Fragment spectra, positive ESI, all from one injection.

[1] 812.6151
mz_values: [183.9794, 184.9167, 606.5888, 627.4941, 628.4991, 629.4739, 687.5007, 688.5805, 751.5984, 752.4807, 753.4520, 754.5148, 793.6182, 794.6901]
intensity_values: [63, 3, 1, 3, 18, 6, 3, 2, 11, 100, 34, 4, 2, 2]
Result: Best ion formula, uncertain: C46H87NO8P+. This scan alone may not settle the call. Much of the strong signal is not assigned to this ion. tR 22.0 min.

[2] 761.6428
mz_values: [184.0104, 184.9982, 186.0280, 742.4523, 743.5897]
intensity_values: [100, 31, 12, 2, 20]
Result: Best ion formula, uncertain: C43H88N2O6P+. What was isolated is the M+2 isotope of that ion. tR 22.1 min.

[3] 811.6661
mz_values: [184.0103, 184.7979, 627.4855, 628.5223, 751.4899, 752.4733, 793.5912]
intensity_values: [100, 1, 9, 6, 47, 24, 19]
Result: Best ion formula, uncertain: C47H92N2O6P+. Another ion of the same compound would help confirm this. tR 22.2 min.

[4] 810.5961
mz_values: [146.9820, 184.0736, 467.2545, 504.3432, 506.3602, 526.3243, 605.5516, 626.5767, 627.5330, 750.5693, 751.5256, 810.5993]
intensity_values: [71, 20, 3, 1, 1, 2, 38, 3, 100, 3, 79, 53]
assignment: ["C2H5NaO4P+", null, null, null, null, null, "C39H73O4+", null, null, null, "C41H77NaO8P+", "precursor"]
Result: Best ion formula, uncertain: C44H86NNaO8P+. This scan alone may not settle the call. tR 22.2 min.

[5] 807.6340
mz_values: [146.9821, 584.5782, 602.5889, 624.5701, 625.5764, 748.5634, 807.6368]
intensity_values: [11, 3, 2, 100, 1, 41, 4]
assignment: ["C2H5NaO4P+", null, null, null, null, "C42H80NNaO6P+", "precursor"]
Result: Tentatively the lipid SM 40:2;O2 (C45H89N2O6P, [M+Na]+). tR 22.3 min.

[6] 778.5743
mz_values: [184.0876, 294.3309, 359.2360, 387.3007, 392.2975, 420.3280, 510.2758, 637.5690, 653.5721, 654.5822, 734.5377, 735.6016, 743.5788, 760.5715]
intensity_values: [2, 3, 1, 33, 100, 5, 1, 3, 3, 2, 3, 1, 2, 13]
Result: Ion formula C45H81NO7P+; adduct and structure open. tR 22.4 min.

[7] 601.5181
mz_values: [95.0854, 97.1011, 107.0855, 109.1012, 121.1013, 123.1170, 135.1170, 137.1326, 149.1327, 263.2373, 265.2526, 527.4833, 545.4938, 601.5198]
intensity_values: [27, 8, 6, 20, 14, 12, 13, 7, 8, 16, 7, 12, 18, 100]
assignment: ["C7H11+", "C7H13+", "C8H11+", "C8H13+", "C9H13+", "C9H15+", "C10H15+", "C10H17+", "C11H17+", "C18H31O+", "C18H33O+", "C36H63O2+", "C36H65O3+", "precursor"]
Result: Best ion formula, uncertain: C39H69O4+. tR 22.5 min.

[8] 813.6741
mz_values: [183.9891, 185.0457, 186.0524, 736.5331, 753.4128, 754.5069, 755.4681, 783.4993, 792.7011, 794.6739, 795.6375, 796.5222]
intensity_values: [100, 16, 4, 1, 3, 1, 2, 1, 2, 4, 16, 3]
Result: Tentatively the lipid SM 42:3;O2 (C47H91N2O6P, [M+H]+). What was isolated is the M+2 isotope of that ion. tR 22.5 min.

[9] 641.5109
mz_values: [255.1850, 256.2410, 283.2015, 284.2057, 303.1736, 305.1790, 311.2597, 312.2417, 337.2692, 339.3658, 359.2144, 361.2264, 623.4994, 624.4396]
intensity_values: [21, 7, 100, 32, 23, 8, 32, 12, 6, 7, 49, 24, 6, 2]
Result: Ion formula C39H70NaO5+; adduct and structure open. Another ion of the same compound would help confirm this. tR 22.5 min.

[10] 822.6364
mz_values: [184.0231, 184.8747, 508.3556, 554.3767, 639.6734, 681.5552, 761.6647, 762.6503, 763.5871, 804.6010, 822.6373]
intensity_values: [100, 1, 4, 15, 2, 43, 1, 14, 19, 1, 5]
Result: Best ion formula, uncertain: C48H89NO7P+. This scan alone may not settle the call. tR 22.5 min.

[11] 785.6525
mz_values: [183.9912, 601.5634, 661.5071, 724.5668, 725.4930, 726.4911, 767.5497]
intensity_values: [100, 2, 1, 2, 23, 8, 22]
assignment: ["C7H5O4P+•", null, null, null, null, null, null]
Result: Probably SM 40:2;O2, C45H89N2O6P, as [M+H]+. This scan alone may not settle the call. tR 22.6 min.

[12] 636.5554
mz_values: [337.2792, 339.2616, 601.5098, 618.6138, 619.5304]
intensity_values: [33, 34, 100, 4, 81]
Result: Ion formula C39H74NO5+; adduct and structure open. tR 22.6 min.

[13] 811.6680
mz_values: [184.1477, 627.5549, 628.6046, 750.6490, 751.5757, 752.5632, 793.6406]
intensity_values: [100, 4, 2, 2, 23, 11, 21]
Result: Best ion formula, uncertain: C47H92N2O6P+. This scan alone may not settle the call. Much of the strong signal is not assigned to this ion. tR 22.6 min.

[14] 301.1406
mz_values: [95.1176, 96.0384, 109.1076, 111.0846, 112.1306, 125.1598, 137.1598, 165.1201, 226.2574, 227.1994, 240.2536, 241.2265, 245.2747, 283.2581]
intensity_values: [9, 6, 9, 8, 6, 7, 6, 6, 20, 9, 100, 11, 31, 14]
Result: Best ion formula, uncertain: C16H22NaO4+. This scan alone may not settle the call. Much of the strong signal is not assigned to this ion. tR 22.6 min.

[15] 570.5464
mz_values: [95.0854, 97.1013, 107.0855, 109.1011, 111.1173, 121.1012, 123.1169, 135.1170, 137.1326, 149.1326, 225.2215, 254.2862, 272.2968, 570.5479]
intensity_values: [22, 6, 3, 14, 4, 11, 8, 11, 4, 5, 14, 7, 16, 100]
assignment: ["C7H11+", "C7H13+", "C8H11+", "C8H13+", "C8H15+", "C9H13+", "C9H15+", "C10H15+", "C10H17+", "C11H17+", "C15H29O+", null, null, "precursor"]
Result: Best ion formula, uncertain: C35H72NO4+. This scan alone may not settle the call. tR 22.7 min.

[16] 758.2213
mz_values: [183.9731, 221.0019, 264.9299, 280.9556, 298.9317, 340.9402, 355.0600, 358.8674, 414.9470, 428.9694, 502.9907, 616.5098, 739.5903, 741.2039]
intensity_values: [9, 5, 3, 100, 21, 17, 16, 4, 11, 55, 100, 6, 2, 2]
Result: Likely siloxane background ion. This scan alone may not settle the call. tR 22.7 min.

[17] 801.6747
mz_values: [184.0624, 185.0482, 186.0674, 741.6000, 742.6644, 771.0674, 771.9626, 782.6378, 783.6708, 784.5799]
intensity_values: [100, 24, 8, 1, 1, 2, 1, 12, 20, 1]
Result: Tentatively the lipid SM 41:2;O2 (C46H91N2O6P, [M+H]+). What was isolated is the M+2 isotope of that ion. tR 22.7 min.

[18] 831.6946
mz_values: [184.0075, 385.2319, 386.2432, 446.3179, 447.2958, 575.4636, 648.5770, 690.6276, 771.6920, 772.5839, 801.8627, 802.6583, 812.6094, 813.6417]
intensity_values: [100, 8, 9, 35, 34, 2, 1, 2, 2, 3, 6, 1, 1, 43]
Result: Best ion formula, uncertain: C47H96N2O7P+. This scan alone may not settle the call. tR 22.7 min.

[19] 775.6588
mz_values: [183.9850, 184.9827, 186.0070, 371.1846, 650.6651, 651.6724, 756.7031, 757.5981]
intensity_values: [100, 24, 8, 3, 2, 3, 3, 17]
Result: Best ion formula, uncertain: C44H90N2O6P+. What was isolated is the M+2 isotope of that ion. tR 22.8 min.

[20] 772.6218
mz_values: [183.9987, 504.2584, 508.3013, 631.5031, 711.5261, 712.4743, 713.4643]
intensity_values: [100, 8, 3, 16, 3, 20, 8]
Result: Best ion formula, uncertain: C44H87NO7P+. This scan alone may not settle the call. tR 22.8 min.

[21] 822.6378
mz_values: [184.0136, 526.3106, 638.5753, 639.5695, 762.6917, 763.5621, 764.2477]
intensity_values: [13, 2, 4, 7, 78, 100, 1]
assignment: [null, null, null, "C43H75O3+", null, "C45H80O7P+", null]
Result: Best ion formula, uncertain: C48H89NO7P+. This scan alone may not settle the call. tR 22.9 min.

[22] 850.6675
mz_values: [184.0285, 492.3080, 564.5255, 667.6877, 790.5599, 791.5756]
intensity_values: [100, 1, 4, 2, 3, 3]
assignment: ["C8H9O3P+•", null, null, null, null, null]
Result: Ion formula C50H93NO7P+; adduct and structure open. Likely class: Glycerophospholipids. This scan alone may not settle the call. tR 22.9 min.

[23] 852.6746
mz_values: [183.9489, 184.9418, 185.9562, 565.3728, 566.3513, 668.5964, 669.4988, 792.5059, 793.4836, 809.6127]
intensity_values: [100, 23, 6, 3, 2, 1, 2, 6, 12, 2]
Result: Best ion formula, uncertain: C50H93NO7P+. What was isolated is the M+2 isotope of that ion. tR 23.0 min.

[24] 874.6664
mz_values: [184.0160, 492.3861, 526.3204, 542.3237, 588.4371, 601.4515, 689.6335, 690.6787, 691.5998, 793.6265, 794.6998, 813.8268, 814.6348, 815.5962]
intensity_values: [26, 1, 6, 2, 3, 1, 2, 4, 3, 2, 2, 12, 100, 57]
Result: Best ion formula, uncertain: C52H93NO7P+. This scan alone may not settle the call. Much of the strong signal is not assigned to this ion. tR 23.0 min.

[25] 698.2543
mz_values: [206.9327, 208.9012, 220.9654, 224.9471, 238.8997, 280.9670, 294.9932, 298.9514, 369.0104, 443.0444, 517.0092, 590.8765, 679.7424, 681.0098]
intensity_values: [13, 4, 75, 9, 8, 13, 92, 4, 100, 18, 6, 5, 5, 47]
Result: Likely siloxane background ion. This scan alone may not settle the call. tR 23.1 min.

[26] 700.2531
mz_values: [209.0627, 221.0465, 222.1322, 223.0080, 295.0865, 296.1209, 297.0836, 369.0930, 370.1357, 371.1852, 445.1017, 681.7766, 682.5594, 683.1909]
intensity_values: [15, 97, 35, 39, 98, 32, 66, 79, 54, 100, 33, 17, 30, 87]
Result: Likely siloxane background ion. This scan alone may not settle the call. tR 23.1 min.

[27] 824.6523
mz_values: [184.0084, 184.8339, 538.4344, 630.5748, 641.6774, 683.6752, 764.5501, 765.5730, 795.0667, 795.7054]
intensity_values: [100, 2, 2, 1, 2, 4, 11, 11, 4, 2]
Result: Best ion formula, uncertain: C48H91NO7P+. This scan alone may not settle the call. tR 23.2 min.

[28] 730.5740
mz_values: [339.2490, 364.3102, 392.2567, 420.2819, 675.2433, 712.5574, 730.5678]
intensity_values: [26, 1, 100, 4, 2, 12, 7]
assignment: [null, null, "C19H39NO5P+", null, null, null, "precursor"]
Result: Ion formula C41H81NO7P+; adduct and structure open. Likely class: Glycerophospholipids. This scan alone may not settle the call. tR 23.2 min.

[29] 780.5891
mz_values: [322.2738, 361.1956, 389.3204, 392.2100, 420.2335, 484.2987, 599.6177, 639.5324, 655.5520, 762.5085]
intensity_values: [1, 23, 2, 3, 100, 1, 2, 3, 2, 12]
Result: Ion formula C45H83NO7P+; adduct and structure open. This scan alone may not settle the call. tR 23.2 min.

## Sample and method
Species: Homo sapiens
Instrument: LTQ Velos ETD
Method: LC-MS/MS lipidomics positive mode
Clinical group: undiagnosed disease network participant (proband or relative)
Material: blood plasma
Title: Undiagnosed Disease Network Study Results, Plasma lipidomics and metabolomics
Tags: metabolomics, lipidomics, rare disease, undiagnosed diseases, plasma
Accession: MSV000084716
